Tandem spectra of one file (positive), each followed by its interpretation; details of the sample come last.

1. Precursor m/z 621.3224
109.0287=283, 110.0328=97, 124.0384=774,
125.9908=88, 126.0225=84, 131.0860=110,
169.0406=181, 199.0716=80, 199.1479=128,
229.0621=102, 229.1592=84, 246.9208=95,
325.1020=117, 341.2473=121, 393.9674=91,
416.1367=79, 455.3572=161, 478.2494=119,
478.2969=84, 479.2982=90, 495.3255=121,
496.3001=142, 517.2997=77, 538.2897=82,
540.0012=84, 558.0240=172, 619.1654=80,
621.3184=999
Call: Small ions: 109.0287 C6H5O2+. Eluted at 4.8 min.

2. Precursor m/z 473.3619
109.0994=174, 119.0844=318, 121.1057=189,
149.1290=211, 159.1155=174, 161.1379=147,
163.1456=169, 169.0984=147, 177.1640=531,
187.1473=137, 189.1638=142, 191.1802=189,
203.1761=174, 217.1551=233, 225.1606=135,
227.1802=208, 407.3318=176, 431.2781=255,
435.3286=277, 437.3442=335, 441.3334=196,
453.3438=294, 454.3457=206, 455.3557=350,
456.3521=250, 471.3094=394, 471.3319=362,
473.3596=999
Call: Ion formula C30H49O4+; adduct and structure open. Eluted at 5.0 min.

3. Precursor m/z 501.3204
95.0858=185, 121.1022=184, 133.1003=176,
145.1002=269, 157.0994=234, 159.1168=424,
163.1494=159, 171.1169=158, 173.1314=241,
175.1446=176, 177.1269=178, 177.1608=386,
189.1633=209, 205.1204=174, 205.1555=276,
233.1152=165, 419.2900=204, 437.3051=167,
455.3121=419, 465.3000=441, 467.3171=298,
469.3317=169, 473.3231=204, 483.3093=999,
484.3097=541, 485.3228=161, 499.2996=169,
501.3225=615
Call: Ion formula C30H45O6+; adduct and structure open. Eluted at 5.2 min.

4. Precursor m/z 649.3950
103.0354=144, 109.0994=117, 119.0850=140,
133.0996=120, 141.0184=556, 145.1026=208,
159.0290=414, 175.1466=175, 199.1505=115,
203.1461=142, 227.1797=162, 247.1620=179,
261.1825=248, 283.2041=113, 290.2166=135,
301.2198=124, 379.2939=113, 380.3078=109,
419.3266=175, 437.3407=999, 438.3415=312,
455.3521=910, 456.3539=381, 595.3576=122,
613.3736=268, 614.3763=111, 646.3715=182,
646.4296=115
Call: Ion formula probably C36H57O10+. (p = 0.82). Eluted at 5.2 min.
Peaks: 613.3736: C36H53O8+ loss of 2 H2O | 455.3521: C30H47O3+ | 437.3407: C30H45O2+ | 380.3078: C27H40O+• | 283.2041: C20H27O+ | 227.1797: C17H23+ | 159.0290: C6H7O5+ | 141.0184: C6H5O4+ | 119.0850: C9H11+

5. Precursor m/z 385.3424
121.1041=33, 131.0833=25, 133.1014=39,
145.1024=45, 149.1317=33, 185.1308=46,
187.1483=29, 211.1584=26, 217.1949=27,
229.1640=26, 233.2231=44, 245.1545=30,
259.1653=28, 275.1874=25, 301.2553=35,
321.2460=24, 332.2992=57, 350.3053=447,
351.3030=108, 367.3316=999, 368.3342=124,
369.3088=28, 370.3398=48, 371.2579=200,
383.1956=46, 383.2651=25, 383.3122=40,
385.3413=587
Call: Likely formula C22H44N2O3 ([M+H]+, ion C22H45N2O3+). (p = 0.71). Eluted at 5.2 min.
Peaks: 385.3413: precursor | 367.3316: C22H43N2O2+ loss of H2O | 350.3053: C22H40NO2+ loss of H2O + NH3

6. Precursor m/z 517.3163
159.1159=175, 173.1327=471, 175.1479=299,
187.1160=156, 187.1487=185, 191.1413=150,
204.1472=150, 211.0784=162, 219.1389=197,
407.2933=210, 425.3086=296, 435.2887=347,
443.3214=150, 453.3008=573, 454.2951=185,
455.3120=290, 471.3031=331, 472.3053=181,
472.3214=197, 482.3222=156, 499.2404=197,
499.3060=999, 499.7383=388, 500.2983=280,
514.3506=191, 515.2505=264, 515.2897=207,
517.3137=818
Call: Ion formula C30H45O7+; adduct and structure open. Eluted at 5.4 min.

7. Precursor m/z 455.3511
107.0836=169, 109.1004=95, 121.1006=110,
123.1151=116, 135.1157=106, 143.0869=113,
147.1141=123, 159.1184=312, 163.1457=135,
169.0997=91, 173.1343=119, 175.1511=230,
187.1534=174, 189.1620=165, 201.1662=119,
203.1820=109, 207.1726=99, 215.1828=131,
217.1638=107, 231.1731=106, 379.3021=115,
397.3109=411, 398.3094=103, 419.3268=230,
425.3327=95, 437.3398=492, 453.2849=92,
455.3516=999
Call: Ion formula C30H47O3+; adduct and structure open. Eluted at 5.4 min.

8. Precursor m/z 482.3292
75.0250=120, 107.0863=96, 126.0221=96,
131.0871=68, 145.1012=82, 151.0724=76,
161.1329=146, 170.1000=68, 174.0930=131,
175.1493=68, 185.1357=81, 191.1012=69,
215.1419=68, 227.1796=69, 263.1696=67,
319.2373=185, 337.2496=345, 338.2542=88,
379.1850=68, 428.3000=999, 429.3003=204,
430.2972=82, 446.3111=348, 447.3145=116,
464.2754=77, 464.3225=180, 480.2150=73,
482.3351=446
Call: Small ions: 161.1329 C12H17+, 145.1012 C11H13+. Eluted at 5.6 min.

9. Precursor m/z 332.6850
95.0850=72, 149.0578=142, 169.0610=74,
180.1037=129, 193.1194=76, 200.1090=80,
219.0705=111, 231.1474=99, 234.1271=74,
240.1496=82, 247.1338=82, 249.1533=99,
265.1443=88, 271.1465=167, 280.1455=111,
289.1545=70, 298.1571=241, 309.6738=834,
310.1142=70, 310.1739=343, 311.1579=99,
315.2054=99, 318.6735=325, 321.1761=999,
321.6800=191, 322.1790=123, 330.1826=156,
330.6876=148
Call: Small ions: 95.0850 C7H11+. Eluted at 5.6 min.

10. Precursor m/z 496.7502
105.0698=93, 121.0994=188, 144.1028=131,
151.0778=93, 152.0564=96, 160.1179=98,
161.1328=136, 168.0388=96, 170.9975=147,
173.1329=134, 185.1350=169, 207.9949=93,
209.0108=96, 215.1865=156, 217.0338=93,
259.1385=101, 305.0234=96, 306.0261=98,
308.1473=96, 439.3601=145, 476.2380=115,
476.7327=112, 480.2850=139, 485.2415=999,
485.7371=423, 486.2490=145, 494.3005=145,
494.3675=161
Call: Small ions: 173.1329 C13H17+, 161.1328 C12H17+, 105.0698 C8H9+. Eluted at 5.6 min.

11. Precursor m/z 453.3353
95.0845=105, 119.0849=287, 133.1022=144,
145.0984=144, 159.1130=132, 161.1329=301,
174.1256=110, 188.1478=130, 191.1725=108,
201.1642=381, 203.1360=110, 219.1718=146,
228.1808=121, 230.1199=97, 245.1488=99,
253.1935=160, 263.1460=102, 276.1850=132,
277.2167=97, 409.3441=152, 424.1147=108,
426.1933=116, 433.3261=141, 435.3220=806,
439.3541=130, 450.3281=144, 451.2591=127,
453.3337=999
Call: Likely formula C30H44O3 ([M+H]+, ion C30H45O3+). Eluted at 5.7 min.

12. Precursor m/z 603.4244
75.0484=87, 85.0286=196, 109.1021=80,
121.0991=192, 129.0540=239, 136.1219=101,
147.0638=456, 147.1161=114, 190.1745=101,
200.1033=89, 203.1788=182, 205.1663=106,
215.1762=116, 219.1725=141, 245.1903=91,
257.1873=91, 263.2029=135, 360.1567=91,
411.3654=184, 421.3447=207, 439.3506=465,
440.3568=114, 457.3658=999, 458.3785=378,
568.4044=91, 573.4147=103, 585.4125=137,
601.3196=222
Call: Ion formula C36H59O7+; adduct and structure open. Eluted at 5.7 min.

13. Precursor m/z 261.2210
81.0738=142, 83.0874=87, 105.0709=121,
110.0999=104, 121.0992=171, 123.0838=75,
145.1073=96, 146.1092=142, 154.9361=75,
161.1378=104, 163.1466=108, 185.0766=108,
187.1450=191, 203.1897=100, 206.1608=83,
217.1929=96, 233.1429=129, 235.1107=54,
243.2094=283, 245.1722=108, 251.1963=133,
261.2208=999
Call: Ion formula C18H29O+; adduct and structure open. Eluted at 5.8 min.

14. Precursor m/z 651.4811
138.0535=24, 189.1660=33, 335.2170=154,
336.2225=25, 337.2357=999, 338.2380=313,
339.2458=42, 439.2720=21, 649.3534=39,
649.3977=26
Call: Likely formula C18H34O4 ([2M+Na]+, ion C36H68NaO8+). This ion alone may not settle the call. (p = 0.88). Eluted at 5.8 min.

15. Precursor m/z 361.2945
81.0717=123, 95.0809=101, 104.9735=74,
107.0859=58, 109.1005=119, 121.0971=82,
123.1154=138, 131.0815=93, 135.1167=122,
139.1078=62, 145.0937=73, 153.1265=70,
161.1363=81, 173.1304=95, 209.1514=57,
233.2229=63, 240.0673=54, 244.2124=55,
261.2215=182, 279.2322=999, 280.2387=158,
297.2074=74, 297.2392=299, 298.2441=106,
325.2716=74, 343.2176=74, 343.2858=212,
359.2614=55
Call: Ion formula C20H41O5+; adduct and structure open. This scan alone may not settle the call. (p = 0.90). Eluted at 5.9 min.
Possible structures for C20H40O5 [M+H]+ (probability): 12% ethyl 9,10,18-trihydroxyoctadecanoate, CCOC(=O)CCCCCCCC(O)C(O)CCCCCCCCO | 10% 12-ethoxy-9,13-dihydroxyoctadecanoic acid, CCCCCC(O)C(CCC(O)CCCCCCCC(=O)O)OCC | 4% ethyl 9,10,12-trihydroxyoctadecanoate, CCCCCCC(O)CC(O)C(O)CCCCCCCC(=O)OCC | 74% something else
Peaks: 279.2322: C18H31O2+ loss of C2H10O3 | 261.2215: C18H29O+ | 153.1265: C10H17O+ | 135.1167: C10H15+ | 109.1005: C8H13+ | 107.0859: C8H11+

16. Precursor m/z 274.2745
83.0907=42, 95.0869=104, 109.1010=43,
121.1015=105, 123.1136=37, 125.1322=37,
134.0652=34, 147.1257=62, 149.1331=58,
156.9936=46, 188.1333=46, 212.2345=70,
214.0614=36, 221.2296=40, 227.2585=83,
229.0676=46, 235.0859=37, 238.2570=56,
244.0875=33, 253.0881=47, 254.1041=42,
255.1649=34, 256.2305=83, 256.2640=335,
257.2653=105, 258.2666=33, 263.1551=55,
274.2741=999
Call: Ion formula probably C16H36NO2+. Eluted at 6.0 min.

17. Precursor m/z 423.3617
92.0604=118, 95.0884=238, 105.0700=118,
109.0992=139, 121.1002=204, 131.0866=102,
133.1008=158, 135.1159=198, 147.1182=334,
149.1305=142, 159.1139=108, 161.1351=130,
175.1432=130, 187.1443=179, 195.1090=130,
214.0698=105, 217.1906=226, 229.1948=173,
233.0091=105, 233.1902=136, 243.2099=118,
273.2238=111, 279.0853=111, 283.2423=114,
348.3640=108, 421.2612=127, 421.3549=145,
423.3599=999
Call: Ion formula probably C30H47O+. This ion alone may not settle the call. Eluted at 6.0 min.

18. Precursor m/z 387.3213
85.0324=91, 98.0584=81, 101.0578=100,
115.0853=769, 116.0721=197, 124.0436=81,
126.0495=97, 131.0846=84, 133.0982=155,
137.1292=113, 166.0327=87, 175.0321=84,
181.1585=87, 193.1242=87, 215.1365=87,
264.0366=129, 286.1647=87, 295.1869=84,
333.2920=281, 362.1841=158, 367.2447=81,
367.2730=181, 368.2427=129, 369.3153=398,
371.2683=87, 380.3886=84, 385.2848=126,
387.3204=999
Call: Ion formula probably C21H43N2O4+. Eluted at 6.1 min.

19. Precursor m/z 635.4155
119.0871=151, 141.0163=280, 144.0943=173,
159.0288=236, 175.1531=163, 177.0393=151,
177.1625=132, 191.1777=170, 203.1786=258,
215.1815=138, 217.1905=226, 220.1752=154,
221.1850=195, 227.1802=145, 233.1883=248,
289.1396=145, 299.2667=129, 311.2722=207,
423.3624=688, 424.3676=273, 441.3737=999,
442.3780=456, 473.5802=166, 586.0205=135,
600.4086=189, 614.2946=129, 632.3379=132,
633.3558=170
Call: Ion formula C36H59O9+; adduct and structure open. Eluted at 6.2 min.

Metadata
Species: Mus musculus
Instrument: maXis
Treatment: poly I:C, Streptococcus
Material: feces
Dataset: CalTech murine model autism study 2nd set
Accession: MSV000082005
